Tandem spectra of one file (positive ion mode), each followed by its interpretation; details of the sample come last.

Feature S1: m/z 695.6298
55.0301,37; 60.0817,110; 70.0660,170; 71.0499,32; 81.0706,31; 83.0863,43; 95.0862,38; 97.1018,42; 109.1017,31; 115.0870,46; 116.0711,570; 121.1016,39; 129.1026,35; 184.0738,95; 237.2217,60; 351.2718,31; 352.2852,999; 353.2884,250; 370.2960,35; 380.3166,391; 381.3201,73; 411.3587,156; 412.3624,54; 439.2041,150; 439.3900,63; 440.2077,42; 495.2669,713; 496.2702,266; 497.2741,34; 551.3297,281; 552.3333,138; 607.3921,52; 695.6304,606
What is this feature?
Low-mass fragments fit 116.0711 C5H10NO2+, 70.0660 C4H8N+, 60.0817 C3H10N+. Retention 495 s.

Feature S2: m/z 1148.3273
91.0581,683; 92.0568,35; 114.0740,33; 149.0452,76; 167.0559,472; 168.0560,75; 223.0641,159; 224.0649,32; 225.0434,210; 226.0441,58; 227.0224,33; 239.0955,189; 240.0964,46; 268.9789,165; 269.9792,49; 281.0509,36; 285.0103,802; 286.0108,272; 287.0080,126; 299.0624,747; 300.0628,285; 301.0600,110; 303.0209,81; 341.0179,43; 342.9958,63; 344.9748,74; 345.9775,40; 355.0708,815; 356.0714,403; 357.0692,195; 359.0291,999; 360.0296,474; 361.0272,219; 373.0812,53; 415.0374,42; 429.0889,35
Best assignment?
Reads as siloxane background ion. (p = 0.95). Retention 493 s.

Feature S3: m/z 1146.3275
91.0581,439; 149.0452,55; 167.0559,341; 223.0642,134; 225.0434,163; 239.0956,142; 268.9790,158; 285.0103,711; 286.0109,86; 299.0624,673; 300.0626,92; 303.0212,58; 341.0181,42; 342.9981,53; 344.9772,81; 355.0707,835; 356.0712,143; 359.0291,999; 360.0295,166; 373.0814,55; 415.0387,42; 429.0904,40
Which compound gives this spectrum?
Reads as siloxane background ion. (p = 0.95). Retention 493 s.

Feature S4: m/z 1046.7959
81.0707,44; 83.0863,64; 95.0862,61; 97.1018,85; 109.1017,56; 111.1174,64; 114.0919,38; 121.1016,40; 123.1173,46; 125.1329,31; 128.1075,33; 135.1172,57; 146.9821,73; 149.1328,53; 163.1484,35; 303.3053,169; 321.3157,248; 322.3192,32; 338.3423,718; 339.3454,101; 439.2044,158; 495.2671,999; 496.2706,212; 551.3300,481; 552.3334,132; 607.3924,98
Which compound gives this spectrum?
Low-mass fragments fit 149.1328 C11H17+, 135.1172 C10H15+, 111.1174 C8H15+, 109.1017 C8H13+, 97.1018 C7H13+, 95.0862 C7H11+, 83.0863 C6H11+. Retention 494 s.

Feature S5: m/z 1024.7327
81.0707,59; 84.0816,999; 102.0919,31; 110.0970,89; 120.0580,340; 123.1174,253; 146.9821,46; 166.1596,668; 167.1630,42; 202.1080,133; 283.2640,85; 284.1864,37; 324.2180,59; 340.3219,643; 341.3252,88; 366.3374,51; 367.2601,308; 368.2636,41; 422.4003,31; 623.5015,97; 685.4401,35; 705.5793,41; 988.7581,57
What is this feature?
Low-mass fragments fit 166.1596 C11H20N+, 110.0970 C7H12N+, 84.0816 C5H10N+, 81.0707 C6H9+. Retention 493 s.

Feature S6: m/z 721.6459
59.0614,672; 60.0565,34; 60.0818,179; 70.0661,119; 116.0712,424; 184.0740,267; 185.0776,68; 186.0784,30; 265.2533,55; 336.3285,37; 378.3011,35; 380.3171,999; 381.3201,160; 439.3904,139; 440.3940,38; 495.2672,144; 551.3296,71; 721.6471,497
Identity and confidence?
Formula candidates: C44H85N2O5+ 0.76. Under C44H85N2O5+: fragments: 439.3904 C26H51N2O3+, 380.3171 C23H42NO3+, 265.2533 C18H33O+, 116.0712 C5H10NO2+, 70.0661 C4H8N+, 60.0818 C3H10N+, 59.0614 C2H7N2+. Retention 494 s.

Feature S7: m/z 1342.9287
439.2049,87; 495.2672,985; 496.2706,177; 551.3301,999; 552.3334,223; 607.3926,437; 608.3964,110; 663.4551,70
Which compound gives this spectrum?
Ion formula probably C84H130NO8P2+. This ion alone may not settle the call. Some main peaks are unassigned, so the spectrum may be mixed. Retention 491 s.

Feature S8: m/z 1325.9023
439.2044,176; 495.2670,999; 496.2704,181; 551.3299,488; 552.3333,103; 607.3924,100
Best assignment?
[2M+H]+ of C42H63O4P; best candidate, uncertain: Tris(2,4-di-tert-butylphenyl)phosphate, CC(C)(C)c1ccc(OP(=O)(Oc2ccc(C(C)(C)C)cc2C(C)(C)C)Oc2ccc(C(C)(C)C)cc2C(C)(C)C)c(C(C)(C)C)c1. This ion alone may not settle the call. (p = 0.69). Retention 492 s.

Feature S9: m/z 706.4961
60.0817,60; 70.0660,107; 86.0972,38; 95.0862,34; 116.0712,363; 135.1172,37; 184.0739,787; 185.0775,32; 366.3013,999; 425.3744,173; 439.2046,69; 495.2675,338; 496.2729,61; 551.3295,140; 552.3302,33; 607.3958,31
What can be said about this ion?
Low-mass fragments fit 116.0712 C5H10NO2+, 70.0660 C4H8N+, 60.0817 C3H10N+. Retention 494 s.

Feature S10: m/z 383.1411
57.0708,105 <C4H9+>; 327.0787,999 <C18H16O4P+ (loss of C4H8)>; 328.0821,158; 383.1414,46 <precursor>
What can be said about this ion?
[M+H]+ of C22H23O4P; a weak lead is (2-tert-butylphenyl) diphenyl phosphate, CC(C)(C)c1ccccc1OP(=O)(Oc1ccccc1)Oc1ccccc1 or something close to it. (p = 0.51). Retention 493 s.
Candidates for C22H23O4P [M+H]+, with the chance of each: (2-tert-butylphenyl) diphenyl phosphate, CC(C)(C)c1ccccc1OP(=O)(Oc1ccccc1)Oc1ccccc1 0.31; (4-tert-butylphenyl) diphenyl phosphate, CC(C)(C)c1ccc(OP(=O)(Oc2ccccc2)Oc2ccccc2)cc1 0.22; not listed 0.47

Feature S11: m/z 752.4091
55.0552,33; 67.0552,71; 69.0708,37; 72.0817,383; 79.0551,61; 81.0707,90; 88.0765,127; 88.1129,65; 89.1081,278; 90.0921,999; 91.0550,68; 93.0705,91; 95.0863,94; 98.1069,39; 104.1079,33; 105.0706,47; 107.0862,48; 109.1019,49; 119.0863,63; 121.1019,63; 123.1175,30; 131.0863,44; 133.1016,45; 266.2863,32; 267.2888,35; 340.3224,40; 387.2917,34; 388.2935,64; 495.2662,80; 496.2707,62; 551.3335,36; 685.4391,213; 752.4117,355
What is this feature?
Low-mass fragments fit 121.1019 C9H13+, 119.0863 C9H11+, 95.0863 C7H11+, 93.0705 C7H9+, 91.0550 C7H7+, 90.0921 C4H12NO+, 89.1081 C4H13N2+, 88.1129 C5H14N+, 88.0765 C4H10NO+, 81.0707 C6H9+, 79.0551 C6H7+, 72.0817 C4H10N+, 67.0552 C5H7+. Retention 491 s.

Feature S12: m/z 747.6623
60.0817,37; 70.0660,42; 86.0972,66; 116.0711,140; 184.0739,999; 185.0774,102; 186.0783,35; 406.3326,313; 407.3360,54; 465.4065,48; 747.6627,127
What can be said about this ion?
Low-mass fragments fit 116.0711 C5H10NO2+, 86.0972 C5H12N+. Retention 494 s.

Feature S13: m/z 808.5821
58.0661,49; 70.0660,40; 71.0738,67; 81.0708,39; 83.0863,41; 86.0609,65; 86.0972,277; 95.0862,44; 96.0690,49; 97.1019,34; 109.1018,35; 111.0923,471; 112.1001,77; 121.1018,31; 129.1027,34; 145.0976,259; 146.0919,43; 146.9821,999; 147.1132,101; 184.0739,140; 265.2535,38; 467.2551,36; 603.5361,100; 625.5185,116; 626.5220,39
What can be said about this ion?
Low-mass fragments fit 147.1132 C6H15N2O2+, 145.0976 C6H13N2O2+, 111.0923 C6H11N2+, 86.0972 C5H12N+, 86.0609 C4H8NO+. Retention 493 s.

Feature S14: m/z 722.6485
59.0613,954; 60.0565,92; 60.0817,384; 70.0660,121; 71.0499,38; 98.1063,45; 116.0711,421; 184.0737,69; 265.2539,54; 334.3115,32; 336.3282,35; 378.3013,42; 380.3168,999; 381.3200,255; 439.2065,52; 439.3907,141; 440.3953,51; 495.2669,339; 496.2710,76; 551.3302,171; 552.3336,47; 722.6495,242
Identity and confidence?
Low-mass fragments fit 116.0711 C5H10NO2+, 70.0660 C4H8N+, 60.0817 C3H10N+, 59.0613 C2H7N2+. Retention 493 s.

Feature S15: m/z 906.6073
67.0552,104 <C5H7+>; 69.0707,84 <C5H9+>; 71.0864,223 <C5H11+>; 79.0551,89 <C6H7+>; 81.0707,247 <C6H9+>; 83.0863,174 <C6H11+>; 85.1019,197 <C6H13+>; 86.0972,208; 91.0585,227; 93.0706,240 <C7H9+>; 95.0862,444 <C7H11+>; 97.1018,179 <C7H13+>; 107.0862,173 <C8H11+>; 109.1018,245 <C8H13+>; 111.1175,94 <C8H15+>; 112.0512,86; 121.1017,208 <C9H13+>; 123.1173,179; 135.1171,154 <C10H15+>; 146.9821,424; 167.0560,86 <C5H11O6+>; 184.0738,970 <C5H15NO4P+>; 205.1957,123 <C15H25+>; 285.0099,139; 286.9898,78; 299.0623,214; 341.3057,999 <C21H41O3+>; 342.3089,166; 355.0706,253; 359.0291,269; 495.2682,102 <C30H40O4P+>; 504.3460,99 <C26H51NO6P+>; 625.5190,105 <C34H74O7P+>; 629.5518,217 <C41H73O4+>; 630.5547,94; 685.4369,142 <C36H64NO9P+•>
Which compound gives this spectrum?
Ion formula probably C47H89NO13P+. (p = 0.59). Retention 494 s.

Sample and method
Source: Mus musculus
Mass spectrometer: Q Exactive Plus
Dose: 0
Strain: Neuro-2a
Material: cells
Treatment: untreated control
Data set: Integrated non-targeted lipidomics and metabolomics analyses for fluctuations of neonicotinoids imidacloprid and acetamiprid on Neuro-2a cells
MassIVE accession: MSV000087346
